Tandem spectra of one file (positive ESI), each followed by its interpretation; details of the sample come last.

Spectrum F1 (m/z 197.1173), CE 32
57.070:21[C4H9+] 95.049:8[C6H7O+] 97.028:25[C5H5O2+] 99.044:13[C5H7O2+ (loss of C6H10O)] 104.963:11 105.935:11 123.044:21[C7H7O2+ (loss of C4H10O)] 132.958:19 136.954:17 141.055:100[C7H9O3+ (loss of C4H8)] 150.966:21 151.111:15[C10H15O+ (loss of CH2O2)] 179.107:50[C11H15O2+ (loss of H2O)] 197.118:64[precursor]
ID: C11H17O3+; most likely C11H16O3 as [M+H]+. No structure assigned. Confidence 0.81. The spectrum may be mixed. RT 787 s.
Ranked candidates for C11H16O3 [M+H]+: 5,5-dimethyl-2-(2-oxopropyl)cyclohexane-1,3-dione, CC(=O)CC1C(=O)CC(C)(C)CC1=O: 7%; 2-tert-butyl-4,8-dioxatricyclo[4.2.1.03,7]nonan-5-one, CC(C)(C)C1C2CC3C(=O)OC1C3O2: 3%; something else: 90%

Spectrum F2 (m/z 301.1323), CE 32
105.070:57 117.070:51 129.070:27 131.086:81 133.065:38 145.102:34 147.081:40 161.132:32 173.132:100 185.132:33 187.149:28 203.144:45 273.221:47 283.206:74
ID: By mass alone: 161.132 C12H17+, 145.102 C11H13+, 131.086 C10H11+, 129.070 C10H9+, 117.070 C9H9+, 105.070 C8H9+. The spectrum may be mixed. RT 787 s.

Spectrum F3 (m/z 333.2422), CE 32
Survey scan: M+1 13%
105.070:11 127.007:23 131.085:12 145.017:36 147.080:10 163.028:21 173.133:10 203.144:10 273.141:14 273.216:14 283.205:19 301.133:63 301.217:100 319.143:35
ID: The ion is C21H33O3+. Some main peaks are unassigned, so the spectrum may be mixed. RT 787 s.

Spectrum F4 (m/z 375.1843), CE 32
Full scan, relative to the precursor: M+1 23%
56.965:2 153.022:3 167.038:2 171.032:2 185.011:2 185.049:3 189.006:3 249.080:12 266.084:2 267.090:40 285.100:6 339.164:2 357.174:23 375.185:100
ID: Reads as metal adduct ion. Confidence 0.72. RT 787 s.

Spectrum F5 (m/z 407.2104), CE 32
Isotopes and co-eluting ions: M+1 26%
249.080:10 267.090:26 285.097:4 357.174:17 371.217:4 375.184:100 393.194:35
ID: Reads as metal adduct ion. Confidence 0.52. RT 787 s.

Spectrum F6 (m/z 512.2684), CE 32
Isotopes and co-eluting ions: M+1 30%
56.915:3 60.081:7[C3H10N+] 81.070:4[C6H9+] 85.028:54[C4H5O2+] 93.069:3[C7H9+] 95.085:3[C7H11+] 121.102:2[C9H13+] 137.006:8[C7H5OS+] 144.103:5[C7H14NO2+] 155.016:4[C7H7O2S+] 180.996:11[C8H5O3S+] 305.162:2 453.197:7 512.268:100[precursor]
ID: Tentative composition C26H42NO7S+. This scan alone may not settle the call. Confidence 0.71. RT 787 s.
Ranked candidates: CC(CCC(=O)NCC(=O)O)C1CCC2C3CC=C4CC(OS(=O)(=O)O)CCC4(C)C3CCC12C as [M+H]+: 17%; CC(CCC(=O)NCC(=O)O)C1CCC2C3C(O)CC4CC(OS(=O)(=O)O)CCC4(C)C3CCC12C as [M+H-H2O]+: 3%; something else: 80%

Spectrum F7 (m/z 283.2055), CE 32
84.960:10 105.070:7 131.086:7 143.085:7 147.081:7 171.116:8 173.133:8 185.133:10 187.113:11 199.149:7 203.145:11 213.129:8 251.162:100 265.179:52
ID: By mass alone: 173.133 C13H17+, 143.085 C11H11+, 131.086 C10H11+, 105.070 C8H9+. The spectrum may be mixed. RT 787 s.

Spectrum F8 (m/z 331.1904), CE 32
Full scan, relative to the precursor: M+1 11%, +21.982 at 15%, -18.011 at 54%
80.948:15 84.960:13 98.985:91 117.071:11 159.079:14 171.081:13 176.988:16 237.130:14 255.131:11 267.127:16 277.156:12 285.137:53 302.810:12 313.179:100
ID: Tentative composition C20H27O4+. This scan alone may not settle the call. RT 787 s.

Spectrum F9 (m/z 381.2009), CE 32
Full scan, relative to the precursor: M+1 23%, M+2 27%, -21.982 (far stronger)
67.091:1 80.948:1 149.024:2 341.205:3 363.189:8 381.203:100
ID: Formula candidates: C17H30N2NaO6+ (score 0.21, explains 72%). RT 788 s.

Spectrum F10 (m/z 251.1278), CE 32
98.984:6 149.023:100[C8H5O3+] 173.012:4 177.055:19[C10H9O3+ (loss of C4H10O)]
ID: C14H19O4+; most likely C14H18O4 as [M+H]+. No structure assigned. Class: Benzene and substituted derivatives. Confidence 0.98. The spectrum may be mixed. RT 788 s.
Ranked candidates for C14H18O4 [M+H]+: 2-O-butyl 1-O-ethyl benzene-1,2-dicarboxylate, CCCCOC(=O)c1ccccc1C(=O)OCC: 7%; 1-O-ethyl 2-O-(2-methylpropyl) benzene-1,2-dicarboxylate, CCOC(=O)c1ccccc1C(=O)OCC(C)C: 4%; something else: 89%

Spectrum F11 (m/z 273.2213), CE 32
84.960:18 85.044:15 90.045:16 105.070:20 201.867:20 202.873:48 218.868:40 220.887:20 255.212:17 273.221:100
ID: Tentative composition C19H29O+. The spectrum may be mixed. RT 789 s.

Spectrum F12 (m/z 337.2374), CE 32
71.085:12[C5H11+] 99.081:14[C6H11O+] 159.118:31[C12H15+] 169.102:12[C13H13+] 187.113:16 203.142:13 205.123:25[C13H17O2+] 218.867:24 220.886:13 273.222:17[C19H29O+ (loss of CH2O2 + H2O)] 283.205:24[C20H27O+ (loss of 3 H2O)] 291.233:14[C19H31O2+ (loss of CH2O2)] 301.216:100[C20H29O2+ (loss of 2 H2O)] 319.228:46[C20H31O3+ (loss of H2O)]
ID: C20H33O4+; most likely C20H32O4 as [M+H]+. No structure assigned. Confidence 0.70. The spectrum may be mixed. RT 789 s.
Ranked candidates for C20H32O4 [M+H]+: PGB1, CCCCCC(O)C=CC1=C(CCCCCCC(=O)O)C(=O)CC1: 49%; something else: 51%

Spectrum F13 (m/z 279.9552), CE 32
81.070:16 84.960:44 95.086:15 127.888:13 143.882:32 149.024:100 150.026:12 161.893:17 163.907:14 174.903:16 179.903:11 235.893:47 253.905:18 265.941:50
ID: Reads as inorganic or metal-containing ion. Confidence 0.80. RT 789 s.

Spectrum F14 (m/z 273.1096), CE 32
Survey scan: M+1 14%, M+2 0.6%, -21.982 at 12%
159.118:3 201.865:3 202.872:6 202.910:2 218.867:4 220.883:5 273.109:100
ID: The ion is C14H18NaO4+. Another ion of the same compound would help confirm this. RT 790 s.

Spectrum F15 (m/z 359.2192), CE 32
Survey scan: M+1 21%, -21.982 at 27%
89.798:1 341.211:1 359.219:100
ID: The ion is C20H32NaO4+. This scan alone may not settle the call. RT 790 s.

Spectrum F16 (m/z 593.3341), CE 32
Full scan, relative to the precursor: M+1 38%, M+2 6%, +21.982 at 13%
124.076:12[C7H10NO+] 180.102:100[C10H14NO2+] 303.170:65[C17H23N2O3+] 343.165:5[C19H23N2O4+] 344.170:4 468.248:8
ID: [M+H]+ of C33H44N4O6, probably Urobilinogen, CCC1=C(C)C(Cc2[nH]c(Cc3[nH]c(CC4NC(=O)C(C)=C4CC)c(C)c3CCC(=O)O)c(CCC(=O)O)c2C)NC1=O. Class: Tetrapyrroles and derivatives. Confidence 0.71. RT 790 s.
Ranked candidates for C33H44N4O6 [M+H]+: Urobilinogen, CCC1=C(C)C(Cc2[nH]c(Cc3[nH]c(CC4NC(=O)C(C)=C4CC)c(C)c3CCC(=O)O)c(CCC(=O)O)c2C)NC1=O: 71%; CCC1=C(C)C(Cc2[nH]c(Cc3[nH]c(CC4NC(=O)C(CC)=C4C)c(C)c3CCC(=O)O)c(CCC(=O)O)c2C)NC1=O: 6%; something else: 23%

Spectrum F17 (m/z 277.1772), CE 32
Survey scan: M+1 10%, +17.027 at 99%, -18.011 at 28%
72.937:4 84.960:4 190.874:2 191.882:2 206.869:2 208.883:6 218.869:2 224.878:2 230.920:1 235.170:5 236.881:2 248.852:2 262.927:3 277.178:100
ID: Reads as inorganic or metal-containing ion. Confidence 0.80. RT 790 s.

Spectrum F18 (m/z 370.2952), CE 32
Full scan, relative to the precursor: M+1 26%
60.081:10[C3H10N+] 85.028:100[C4H5O2+] 144.102:5[C7H14NO2+] 191.181:5[C14H23+] 311.222:9[C18H31O4+ (loss of C3H9N)] 370.295:97[precursor]
ID: C21H40NO4+; most likely C21H40NO4 as [M]+. No structure assigned. Class: Fatty Acyls. Confidence 0.88. RT 790 s.

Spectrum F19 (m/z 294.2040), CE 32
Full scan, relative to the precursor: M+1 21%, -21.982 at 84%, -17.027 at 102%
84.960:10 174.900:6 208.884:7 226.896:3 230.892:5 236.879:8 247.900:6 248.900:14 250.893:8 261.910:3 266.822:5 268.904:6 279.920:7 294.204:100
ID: Reads as inorganic or metal-containing ion. Confidence 0.80. RT 790 s.

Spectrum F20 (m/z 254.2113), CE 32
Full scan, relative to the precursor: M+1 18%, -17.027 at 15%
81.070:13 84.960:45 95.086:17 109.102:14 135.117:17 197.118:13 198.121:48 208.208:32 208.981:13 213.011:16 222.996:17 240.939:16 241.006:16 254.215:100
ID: By mass alone: 135.117 C10H15+, 109.102 C8H13+, 95.086 C7H11+, 81.070 C6H9+. RT 790 s.

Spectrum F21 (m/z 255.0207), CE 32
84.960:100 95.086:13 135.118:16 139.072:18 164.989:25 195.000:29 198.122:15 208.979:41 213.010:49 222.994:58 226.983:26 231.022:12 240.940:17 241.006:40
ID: Likely calcium adduct ion: CaC6H15O6S+. Confidence 0.57. The spectrum may be mixed. RT 790 s.

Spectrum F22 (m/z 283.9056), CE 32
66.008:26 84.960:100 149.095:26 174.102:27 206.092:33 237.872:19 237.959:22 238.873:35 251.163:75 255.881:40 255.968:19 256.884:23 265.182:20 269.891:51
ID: Reads as inorganic or metal-containing ion. This scan alone may not settle the call. Confidence 0.78. The spectrum may be mixed. RT 791 s.

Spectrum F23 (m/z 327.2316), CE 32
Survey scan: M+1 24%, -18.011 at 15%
98.984:41 129.070:7[C10H9+] 131.086:9[C10H11+] 143.086:7[C11H11+] 145.065:8[C10H9O+] 159.081:9[C11H11O+] 169.103:6 174.992:14 187.149:6[C14H19+] 215.143:23[C15H19O+] 229.159:14[C16H21O+ (loss of C6H10O)] 283.205:6[C20H27O+ (loss of C2H4O)] 309.221:26[C22H29O+ (loss of H2O)] 327.233:100[precursor]
ID: The ion is C22H31O2+. Confidence 1.00. RT 791 s.
Ranked candidates for C22H32O3 [M+H-H2O]+: 1a,1b-dihomo-15-deoxy-delta-12,14-pgj2, CCCCCC=CC=C1C(=O)C=CC1CC=CCCCCCC(=O)O: 11%; CCCCCC=CC=C1C=CC(=O)C1CC=CCCCCCC(=O)O (in silico): 3%; something else: 86%

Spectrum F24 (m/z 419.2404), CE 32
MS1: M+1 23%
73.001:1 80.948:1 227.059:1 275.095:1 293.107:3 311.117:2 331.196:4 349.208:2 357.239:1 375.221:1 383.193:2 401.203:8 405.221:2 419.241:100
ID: The ion is C22H36NaO6+. This scan alone may not settle the call. RT 792 s.

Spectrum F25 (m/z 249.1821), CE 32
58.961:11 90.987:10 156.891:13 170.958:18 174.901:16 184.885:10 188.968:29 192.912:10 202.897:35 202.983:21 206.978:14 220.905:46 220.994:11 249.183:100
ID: Reads as inorganic or metal-containing ion. Confidence 0.80. The spectrum may be mixed. RT 792 s.

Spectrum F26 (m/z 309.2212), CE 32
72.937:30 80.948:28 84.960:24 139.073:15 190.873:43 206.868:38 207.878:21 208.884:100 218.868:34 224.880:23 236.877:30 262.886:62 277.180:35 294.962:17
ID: The ion is C22H29O+. Another ion of the same compound would help confirm this. The spectrum may be mixed. RT 792 s.

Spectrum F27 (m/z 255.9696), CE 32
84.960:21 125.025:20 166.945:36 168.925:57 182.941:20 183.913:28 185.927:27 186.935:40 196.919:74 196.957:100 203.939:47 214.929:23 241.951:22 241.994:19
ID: Reads as inorganic or metal-containing ion. Confidence 0.80. The spectrum may be mixed. RT 792 s.

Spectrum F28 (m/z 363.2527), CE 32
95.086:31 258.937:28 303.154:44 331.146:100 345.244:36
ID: Tentative composition C22H35O4+. The spectrum may be mixed. RT 793 s.

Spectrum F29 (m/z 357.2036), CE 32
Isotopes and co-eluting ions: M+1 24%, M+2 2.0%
339.193:16[C20H28NaO3+ (loss of H2O)] 339.286:1 357.204:100[precursor]
ID: Tentative composition C20H30NaO4+. This scan alone may not settle the call. Confidence 0.76. RT 793 s.

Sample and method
Species: Homo sapiens
Acquired on: Thermo Q Exactive HF-X Orbitrap
Clinical group: low semen quality
Birth outcome: Live birth
Material: seminal plasma
Sample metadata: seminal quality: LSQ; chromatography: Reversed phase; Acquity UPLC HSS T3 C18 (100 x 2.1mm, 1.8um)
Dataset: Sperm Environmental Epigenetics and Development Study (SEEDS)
